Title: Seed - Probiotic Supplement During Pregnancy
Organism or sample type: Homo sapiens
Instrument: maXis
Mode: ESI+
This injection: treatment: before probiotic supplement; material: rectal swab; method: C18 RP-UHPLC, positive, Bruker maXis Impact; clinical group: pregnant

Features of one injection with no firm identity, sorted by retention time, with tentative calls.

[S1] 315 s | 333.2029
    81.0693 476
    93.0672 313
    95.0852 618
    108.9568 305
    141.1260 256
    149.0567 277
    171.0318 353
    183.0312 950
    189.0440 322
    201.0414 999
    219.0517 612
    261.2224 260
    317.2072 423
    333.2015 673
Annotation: Ion formula probably C18H30NaO4+. This ion alone may not settle the call. Estimated probability 0.58.

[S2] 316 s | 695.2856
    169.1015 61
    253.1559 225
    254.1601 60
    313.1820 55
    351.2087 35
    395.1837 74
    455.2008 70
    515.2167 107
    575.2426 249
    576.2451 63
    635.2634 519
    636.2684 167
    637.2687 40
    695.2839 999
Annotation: Ion formula probably C32H48NaO15+. Estimated probability 0.58.

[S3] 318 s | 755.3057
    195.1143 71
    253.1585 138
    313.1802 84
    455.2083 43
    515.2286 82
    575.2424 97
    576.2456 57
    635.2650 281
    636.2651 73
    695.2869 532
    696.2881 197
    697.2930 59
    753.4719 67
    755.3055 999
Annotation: Ion formula probably C34H52NaO17+. Estimated probability 0.67.

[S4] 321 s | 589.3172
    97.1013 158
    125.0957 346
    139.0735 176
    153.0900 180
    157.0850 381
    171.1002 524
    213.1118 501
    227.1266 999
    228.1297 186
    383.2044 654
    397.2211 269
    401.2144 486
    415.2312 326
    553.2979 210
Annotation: Ion formula probably C29H49O12+.

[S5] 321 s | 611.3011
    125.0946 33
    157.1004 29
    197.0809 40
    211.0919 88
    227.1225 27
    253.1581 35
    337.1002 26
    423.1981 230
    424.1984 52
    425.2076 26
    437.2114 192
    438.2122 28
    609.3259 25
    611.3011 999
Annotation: Ion formula probably C29H48NaO12+.

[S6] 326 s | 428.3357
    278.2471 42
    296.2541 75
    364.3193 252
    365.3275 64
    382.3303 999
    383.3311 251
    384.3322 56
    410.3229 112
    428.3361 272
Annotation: Ion formula probably C24H46NO5+. Estimated probability 0.80.
Structure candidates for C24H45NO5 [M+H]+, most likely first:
CCC(C)C(NC(=O)CCCCCCCCCCCCCCCCC(=O)O)C(=O)O (in silico): 10%
CC(C)CC(NC(=O)CCCCCCCCCCCCCCCCC(=O)O)C(=O)O (in silico): 4%
other: 86%

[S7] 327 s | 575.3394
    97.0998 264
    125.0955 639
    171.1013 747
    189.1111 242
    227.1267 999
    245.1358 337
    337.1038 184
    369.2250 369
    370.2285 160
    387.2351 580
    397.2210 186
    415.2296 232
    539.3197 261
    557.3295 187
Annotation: Ion formula probably C29H51O11+.

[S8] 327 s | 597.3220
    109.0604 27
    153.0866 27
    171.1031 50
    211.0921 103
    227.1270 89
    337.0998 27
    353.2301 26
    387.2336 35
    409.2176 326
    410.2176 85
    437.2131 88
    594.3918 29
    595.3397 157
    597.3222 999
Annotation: Ion formula probably C29H50NaO11+.

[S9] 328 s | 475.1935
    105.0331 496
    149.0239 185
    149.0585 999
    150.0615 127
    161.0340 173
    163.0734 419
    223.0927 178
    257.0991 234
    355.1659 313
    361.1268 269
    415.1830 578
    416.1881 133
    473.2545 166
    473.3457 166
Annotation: Ion C25H31O9+, likely [M+H]+ of C25H30O9; structure open. Class: Benzene and substituted derivatives. This ion alone may not settle the call. Estimated probability 0.83.

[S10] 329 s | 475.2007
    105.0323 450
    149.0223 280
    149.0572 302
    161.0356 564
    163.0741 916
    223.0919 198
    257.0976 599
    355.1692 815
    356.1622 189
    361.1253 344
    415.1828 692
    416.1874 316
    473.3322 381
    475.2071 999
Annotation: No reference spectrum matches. Formula: undetermined. Losses from the precursor: C2H4O2 to 415.1828.

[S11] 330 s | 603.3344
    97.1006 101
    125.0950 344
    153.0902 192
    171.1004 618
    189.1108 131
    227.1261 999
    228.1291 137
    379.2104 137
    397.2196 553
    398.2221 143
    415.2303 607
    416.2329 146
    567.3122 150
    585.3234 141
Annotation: Ion formula probably C30H51O12+.

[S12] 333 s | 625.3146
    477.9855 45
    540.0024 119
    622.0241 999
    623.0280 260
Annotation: Ion formula probably C30H50NaO12+. This ion alone may not settle the call. Some main peaks are unassigned, so the spectrum may be mixed.

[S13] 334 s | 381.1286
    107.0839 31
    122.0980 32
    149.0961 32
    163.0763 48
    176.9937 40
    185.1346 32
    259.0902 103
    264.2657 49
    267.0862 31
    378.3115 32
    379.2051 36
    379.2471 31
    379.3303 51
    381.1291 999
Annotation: Ion formula probably C20H22NaO6+. This scan alone may not settle the call.

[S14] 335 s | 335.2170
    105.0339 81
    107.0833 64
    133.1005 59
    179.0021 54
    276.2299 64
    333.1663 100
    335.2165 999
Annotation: Ion formula probably C18H32NaO4+. This scan alone may not settle the call.

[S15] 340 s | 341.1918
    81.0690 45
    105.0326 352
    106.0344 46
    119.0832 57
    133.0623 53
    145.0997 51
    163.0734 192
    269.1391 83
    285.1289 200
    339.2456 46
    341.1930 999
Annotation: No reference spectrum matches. Ranked ion formulas (unconfirmed): C16H30NaO6+ (score 0.11, explains 86%); C13H29N2O8+ (score 0.10, explains 77%). Losses from the precursor: C4H8 to 285.1289.

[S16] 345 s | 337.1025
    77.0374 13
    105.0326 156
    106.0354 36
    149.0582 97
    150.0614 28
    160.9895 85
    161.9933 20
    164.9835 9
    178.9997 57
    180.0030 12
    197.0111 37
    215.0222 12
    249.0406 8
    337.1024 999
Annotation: Likely Diethylene glycol dibenzoate, O=C(OCCOCCOC(=O)c1ccccc1)c1ccccc1 (C18H18O5, [M+Na]+).

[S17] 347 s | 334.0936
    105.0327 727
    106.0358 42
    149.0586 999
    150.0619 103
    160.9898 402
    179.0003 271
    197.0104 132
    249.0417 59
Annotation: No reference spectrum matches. Ranked ion formulas (unconfirmed): C15H17N3O4P+ (score 0.08, explains 96%).

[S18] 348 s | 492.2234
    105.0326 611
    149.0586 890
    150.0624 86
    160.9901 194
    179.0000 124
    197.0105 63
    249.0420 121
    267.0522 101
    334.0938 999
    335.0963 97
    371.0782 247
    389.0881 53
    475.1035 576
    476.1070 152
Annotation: Ion formula probably C25H34NO9+. This ion alone may not settle the call. Estimated probability 0.69.

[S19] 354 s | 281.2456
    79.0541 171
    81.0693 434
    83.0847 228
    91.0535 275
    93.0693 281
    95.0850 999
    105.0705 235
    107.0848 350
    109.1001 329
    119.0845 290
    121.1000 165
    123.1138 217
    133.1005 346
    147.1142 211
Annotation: Ion formula probably C18H33O2+. This scan alone may not settle the call. Estimated probability 0.77.

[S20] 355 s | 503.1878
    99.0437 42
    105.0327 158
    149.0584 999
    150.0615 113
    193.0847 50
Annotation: Ion C26H31O10+, likely [M+H]+ of C26H30O10; structure open. This scan alone may not settle the call. Estimated probability 0.75.
Structure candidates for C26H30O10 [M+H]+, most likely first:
O=C(CCC(=O)OCCOCCOC(=O)c1ccccc1)OCCOCCOC(=O)c1ccccc1 (in silico): 16%
other: 84%

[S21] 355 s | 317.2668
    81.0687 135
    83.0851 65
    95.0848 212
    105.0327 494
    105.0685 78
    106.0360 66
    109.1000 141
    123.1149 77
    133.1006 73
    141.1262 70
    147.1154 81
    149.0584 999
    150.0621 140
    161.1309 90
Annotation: Ion formula probably C18H37O4+. This scan alone may not settle the call.

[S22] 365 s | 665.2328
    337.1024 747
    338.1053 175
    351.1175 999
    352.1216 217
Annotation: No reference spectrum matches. Ranked ion formulas (unconfirmed): C28H41O18+ (score 0.10, explains 96%).

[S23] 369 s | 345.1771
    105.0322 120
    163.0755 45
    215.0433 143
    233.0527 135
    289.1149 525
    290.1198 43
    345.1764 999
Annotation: Ion C15H31NaO5P+, likely [M+Na]+ of C15H31O5P; structure open. Class: Organic phosphonic acids and derivatives. Estimated probability 0.78.
Structure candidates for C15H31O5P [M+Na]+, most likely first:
butyl 3-dibutoxyphosphorylpropanoate, CCCCOC(=O)CCP(=O)(OCCCC)OCCCC: 46%
butyl 2-dibutoxyphosphorylpropanoate, CCCCOC(=O)C(C)P(=O)(OCCCC)OCCCC: 7%
other: 47%

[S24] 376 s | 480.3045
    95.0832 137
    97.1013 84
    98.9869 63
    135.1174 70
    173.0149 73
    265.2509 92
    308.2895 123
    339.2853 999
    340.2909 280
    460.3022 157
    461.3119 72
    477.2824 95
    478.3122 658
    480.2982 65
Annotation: Ion formula C23H47NO7P+; adduct and structure open.

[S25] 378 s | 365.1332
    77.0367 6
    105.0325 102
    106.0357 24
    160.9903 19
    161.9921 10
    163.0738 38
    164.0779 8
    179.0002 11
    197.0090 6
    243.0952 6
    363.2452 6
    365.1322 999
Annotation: Tentatively Di(propylene glycol) dibenzoate, CC(COCC(C)OC(=O)c1ccccc1)OC(=O)c1ccccc1 (C20H22O5, [M+Na]+). Class: Benzene and substituted derivatives. Estimated probability 0.53.
Structure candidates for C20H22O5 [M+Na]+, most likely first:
Di(propylene glycol) dibenzoate, CC(COCC(C)OC(=O)c1ccccc1)OC(=O)c1ccccc1: 53%
2-(2-benzoyloxypropoxy)propyl benzoate, CC(COC(=O)c1ccccc1)OCC(C)OC(=O)c1ccccc1: 16%
2-(1-benzoyloxypropan-2-yloxy)propyl benzoate, CC(COC(=O)c1ccccc1)OC(C)COC(=O)c1ccccc1: 7%
other: 24%

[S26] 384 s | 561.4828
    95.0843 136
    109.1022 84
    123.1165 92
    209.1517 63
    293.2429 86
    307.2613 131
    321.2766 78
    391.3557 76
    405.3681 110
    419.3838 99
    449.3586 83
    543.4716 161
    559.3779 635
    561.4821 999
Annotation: Ion formula probably C36H65O4+. This scan alone may not settle the call. Estimated probability 0.72.

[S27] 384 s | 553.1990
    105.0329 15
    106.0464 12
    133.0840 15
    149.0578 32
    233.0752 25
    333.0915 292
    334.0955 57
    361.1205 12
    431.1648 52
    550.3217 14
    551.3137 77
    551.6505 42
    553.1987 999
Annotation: Ion formula probably C28H34NaO10+. This scan alone may not settle the call. Estimated probability 0.68.

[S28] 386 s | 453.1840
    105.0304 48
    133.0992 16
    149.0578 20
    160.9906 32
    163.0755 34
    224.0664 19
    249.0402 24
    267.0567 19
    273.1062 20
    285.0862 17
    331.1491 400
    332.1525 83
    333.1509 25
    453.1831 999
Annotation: Ion formula probably C24H30NaO7+. This scan alone may not settle the call. Estimated probability 0.60.

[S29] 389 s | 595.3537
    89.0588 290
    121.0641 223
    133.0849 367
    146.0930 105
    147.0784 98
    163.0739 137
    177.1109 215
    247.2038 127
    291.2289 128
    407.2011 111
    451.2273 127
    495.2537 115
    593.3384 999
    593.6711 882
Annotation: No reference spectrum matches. Formula: undetermined. Fragments with one fitting formula: 89.0588 C4H9O2+. Often a marker: 89.0588 (polyethylene glycol unit); isomers are possible.
